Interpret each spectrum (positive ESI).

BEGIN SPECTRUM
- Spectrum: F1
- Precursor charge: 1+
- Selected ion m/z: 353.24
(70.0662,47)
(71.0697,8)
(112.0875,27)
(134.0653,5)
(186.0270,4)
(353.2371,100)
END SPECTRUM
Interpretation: Low-mass fragments fit 70.0662 C4H8N+. Commonly read as 70.0662 (proline immonium), though other structures fit. No formula scored well. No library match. Retention 21.1 min.

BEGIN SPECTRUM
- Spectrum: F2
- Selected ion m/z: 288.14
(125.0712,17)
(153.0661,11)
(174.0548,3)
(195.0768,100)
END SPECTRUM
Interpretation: No formula scored well. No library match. Retention 21.1 min.

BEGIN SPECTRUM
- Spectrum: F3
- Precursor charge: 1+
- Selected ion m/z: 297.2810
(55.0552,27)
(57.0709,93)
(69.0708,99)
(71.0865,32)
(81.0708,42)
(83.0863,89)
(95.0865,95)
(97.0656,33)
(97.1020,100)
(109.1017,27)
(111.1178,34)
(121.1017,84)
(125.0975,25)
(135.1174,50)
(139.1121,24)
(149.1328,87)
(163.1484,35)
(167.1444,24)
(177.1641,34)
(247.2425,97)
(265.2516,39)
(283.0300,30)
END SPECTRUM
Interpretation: Low-mass fragments fit 111.1178 C8H15+, 97.1020 C7H13+, 95.0865 C7H11+, 83.0863 C6H11+, 81.0708 C6H9+, 71.0865 C5H11+, 69.0708 C5H9+, 57.0709 C4H9+, 55.0552 C4H7+. No formula scored well. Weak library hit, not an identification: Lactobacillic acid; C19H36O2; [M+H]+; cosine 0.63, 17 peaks. Retention 21.2 min.

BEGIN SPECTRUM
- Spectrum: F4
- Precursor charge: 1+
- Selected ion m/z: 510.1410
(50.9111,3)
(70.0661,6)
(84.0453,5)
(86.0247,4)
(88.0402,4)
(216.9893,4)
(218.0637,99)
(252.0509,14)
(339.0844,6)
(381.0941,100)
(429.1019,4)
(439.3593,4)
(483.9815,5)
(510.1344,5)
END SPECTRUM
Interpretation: Low-mass fragments fit 70.0661 C4H8N+. No formula scored well. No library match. Retention 21.2 min.

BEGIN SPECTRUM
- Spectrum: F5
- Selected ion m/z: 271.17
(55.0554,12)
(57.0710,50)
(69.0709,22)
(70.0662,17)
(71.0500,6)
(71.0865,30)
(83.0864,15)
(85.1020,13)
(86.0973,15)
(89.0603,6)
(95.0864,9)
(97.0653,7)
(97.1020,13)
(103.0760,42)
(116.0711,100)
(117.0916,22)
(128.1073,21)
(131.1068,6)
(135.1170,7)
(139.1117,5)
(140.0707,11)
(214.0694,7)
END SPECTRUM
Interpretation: Low-mass fragments fit 97.1020 C7H13+, 95.0864 C7H11+, 89.0603 C4H9O2+, 86.0973 C5H12N+, 85.1020 C6H13+, 83.0864 C6H11+, 71.0865 C5H11+, 70.0662 C4H8N+, 69.0709 C5H9+, 57.0710 C4H9+, 55.0554 C4H7+. Commonly read as 70.0662 (proline immonium), though other structures fit. No formula scored well. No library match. Retention 21.2 min.

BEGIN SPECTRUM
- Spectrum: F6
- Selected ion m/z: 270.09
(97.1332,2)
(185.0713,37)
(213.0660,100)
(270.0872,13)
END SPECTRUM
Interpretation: No formula scored well. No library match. Retention 21.2 min.

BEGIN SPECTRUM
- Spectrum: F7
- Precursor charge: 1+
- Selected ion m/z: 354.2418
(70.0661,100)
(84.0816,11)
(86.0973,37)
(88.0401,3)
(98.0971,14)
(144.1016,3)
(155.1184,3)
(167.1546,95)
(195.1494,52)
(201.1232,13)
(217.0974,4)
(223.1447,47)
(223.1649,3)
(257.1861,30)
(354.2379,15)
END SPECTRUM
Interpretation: Low-mass fragments fit 98.0971 C6H12N+, 86.0973 C5H12N+, 84.0816 C5H10N+, 70.0661 C4H8N+. Commonly read as 86.0973 (leucine or isoleucine immonium), 70.0661 (proline immonium), though other structures fit. No formula scored well. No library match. Retention 21.3 min.

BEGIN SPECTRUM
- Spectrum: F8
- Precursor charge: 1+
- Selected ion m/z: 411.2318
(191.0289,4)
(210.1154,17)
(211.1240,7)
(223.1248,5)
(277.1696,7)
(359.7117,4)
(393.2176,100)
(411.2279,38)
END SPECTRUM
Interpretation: No formula scored well. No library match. Retention 21.3 min.

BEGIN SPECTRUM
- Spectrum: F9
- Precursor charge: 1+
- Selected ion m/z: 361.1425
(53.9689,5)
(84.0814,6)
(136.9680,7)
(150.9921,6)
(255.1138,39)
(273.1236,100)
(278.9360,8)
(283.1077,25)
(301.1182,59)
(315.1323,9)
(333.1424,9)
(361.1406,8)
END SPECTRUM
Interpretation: Low-mass fragments fit 84.0814 C5H10N+. No formula scored well. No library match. Retention 21.3 min.

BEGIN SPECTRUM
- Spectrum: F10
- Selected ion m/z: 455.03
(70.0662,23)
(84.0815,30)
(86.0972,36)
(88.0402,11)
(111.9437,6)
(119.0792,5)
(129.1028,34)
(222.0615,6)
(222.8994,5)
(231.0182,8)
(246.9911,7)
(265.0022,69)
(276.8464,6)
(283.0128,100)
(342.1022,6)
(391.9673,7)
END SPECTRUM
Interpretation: Low-mass fragments fit 88.0402 C3H6NO2+, 86.0972 C5H12N+, 84.0815 C5H10N+, 70.0662 C4H8N+. Commonly read as 86.0972 (leucine or isoleucine immonium), 84.0815 (lysine or pipecolate immonium), 70.0662 (proline immonium), though other structures fit. No formula scored well. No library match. Retention 21.5 min.

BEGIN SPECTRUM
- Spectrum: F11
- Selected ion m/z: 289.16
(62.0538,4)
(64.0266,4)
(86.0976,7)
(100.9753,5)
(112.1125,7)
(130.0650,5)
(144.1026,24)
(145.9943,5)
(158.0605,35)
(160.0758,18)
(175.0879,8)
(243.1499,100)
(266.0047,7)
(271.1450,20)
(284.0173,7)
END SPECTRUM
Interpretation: Low-mass fragments fit 112.1125 C7H14N+, 86.0976 C5H12N+. No formula scored well. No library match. Retention 21.5 min.

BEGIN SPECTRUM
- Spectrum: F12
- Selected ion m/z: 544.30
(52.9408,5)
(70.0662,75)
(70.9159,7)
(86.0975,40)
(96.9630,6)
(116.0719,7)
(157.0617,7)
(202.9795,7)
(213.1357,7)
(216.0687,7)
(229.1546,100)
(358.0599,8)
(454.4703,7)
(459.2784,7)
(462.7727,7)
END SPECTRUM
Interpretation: Low-mass fragments fit 116.0719 C5H10NO2+, 86.0975 C5H12N+, 70.0662 C4H8N+. Commonly read as 86.0975 (leucine or isoleucine immonium), 70.0662 (proline immonium), though other structures fit. No formula scored well. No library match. Retention 21.6 min.

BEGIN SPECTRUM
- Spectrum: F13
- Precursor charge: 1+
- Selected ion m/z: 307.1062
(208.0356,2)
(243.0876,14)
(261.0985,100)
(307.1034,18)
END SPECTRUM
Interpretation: No formula scored well. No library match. Retention 21.6 min.

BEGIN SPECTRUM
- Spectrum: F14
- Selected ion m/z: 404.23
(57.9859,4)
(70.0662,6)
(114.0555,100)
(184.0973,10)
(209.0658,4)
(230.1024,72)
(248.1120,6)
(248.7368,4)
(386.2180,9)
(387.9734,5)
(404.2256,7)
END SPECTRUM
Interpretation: Low-mass fragments fit 70.0662 C4H8N+. No formula scored well. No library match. Retention 21.6 min.

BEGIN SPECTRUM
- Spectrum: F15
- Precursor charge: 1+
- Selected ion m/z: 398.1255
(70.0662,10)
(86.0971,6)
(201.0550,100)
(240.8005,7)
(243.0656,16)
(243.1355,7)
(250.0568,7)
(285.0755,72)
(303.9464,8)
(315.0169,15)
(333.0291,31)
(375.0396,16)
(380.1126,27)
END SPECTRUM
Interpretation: Low-mass fragments fit 86.0971 C5H12N+, 70.0662 C4H8N+. No formula scored well. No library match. Retention 21.8 min.

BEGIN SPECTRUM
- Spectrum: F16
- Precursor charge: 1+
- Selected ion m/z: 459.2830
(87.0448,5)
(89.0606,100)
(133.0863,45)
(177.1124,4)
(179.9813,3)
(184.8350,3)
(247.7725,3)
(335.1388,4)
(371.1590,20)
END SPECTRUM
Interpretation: Low-mass fragments fit 89.0606 C4H9O2+, 87.0448 C4H7O2+. Commonly read as 89.0606 (polyethylene glycol unit), though other structures fit. No formula scored well. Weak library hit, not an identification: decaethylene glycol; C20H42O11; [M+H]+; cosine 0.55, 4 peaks. Retention 21.8 min.

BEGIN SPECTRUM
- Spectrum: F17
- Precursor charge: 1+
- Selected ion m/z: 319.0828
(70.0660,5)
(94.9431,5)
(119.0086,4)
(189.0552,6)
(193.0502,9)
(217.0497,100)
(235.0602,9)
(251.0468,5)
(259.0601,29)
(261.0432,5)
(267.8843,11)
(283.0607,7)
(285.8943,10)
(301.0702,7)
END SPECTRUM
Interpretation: Low-mass fragments fit 70.0660 C4H8N+. No formula scored well. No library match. Retention 21.8 min.

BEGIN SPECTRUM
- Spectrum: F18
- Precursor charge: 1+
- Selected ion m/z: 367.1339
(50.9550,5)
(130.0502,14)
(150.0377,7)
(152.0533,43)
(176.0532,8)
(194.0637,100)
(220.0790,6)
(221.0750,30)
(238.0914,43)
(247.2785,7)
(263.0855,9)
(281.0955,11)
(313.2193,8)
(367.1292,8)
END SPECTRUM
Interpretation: No formula scored well. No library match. Retention 21.8 min.

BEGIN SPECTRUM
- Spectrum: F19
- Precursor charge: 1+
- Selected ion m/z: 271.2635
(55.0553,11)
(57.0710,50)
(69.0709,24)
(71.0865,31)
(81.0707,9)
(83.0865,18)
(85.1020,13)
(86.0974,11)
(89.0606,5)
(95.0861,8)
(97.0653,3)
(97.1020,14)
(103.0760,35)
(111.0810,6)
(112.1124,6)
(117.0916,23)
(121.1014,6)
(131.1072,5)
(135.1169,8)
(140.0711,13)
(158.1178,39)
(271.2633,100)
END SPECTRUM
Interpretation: Low-mass fragments fit 97.1020 C7H13+, 89.0606 C4H9O2+, 85.1020 C6H13+, 83.0865 C6H11+, 71.0865 C5H11+, 69.0709 C5H9+, 57.0710 C4H9+, 55.0553 C4H7+. No formula scored well. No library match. Retention 21.9 min.

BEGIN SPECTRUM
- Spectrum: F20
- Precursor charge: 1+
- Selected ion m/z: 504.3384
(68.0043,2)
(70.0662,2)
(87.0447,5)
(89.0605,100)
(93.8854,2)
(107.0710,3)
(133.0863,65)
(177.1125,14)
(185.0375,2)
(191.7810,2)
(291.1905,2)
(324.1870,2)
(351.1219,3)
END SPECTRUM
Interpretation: Low-mass fragments fit 89.0605 C4H9O2+. Commonly read as 89.0605 (polyethylene glycol unit), though other structures fit. No formula scored well. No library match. Retention 21.9 min.

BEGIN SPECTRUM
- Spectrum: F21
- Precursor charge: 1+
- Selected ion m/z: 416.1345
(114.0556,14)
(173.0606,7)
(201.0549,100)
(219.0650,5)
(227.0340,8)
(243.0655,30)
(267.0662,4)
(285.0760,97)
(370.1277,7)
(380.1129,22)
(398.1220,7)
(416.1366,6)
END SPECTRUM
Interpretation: No formula scored well. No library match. Retention 22.0 min.

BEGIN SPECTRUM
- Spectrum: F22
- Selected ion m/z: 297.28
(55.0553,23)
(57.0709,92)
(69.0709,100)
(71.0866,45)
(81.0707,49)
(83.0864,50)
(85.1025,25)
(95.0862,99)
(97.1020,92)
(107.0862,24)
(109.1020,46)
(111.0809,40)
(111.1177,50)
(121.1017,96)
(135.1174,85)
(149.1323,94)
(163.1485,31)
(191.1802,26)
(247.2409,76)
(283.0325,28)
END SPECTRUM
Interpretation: Low-mass fragments fit 111.1177 C8H15+, 109.1020 C8H13+, 97.1020 C7H13+, 95.0862 C7H11+, 85.1025 C6H13+, 83.0864 C6H11+, 81.0707 C6H9+, 71.0866 C5H11+, 69.0709 C5H9+, 57.0709 C4H9+, 55.0553 C4H7+. No formula scored well. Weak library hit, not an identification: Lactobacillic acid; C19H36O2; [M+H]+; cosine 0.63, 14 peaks. Retention 22.1 min.

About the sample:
Source: Streptomyces coelicolor
MS platform: Diones UltiMate 3000
Study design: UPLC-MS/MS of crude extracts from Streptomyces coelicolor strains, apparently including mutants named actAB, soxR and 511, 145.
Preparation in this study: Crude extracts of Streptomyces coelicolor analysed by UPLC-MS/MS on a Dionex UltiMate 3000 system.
Data set: Streptomyces data August 2019
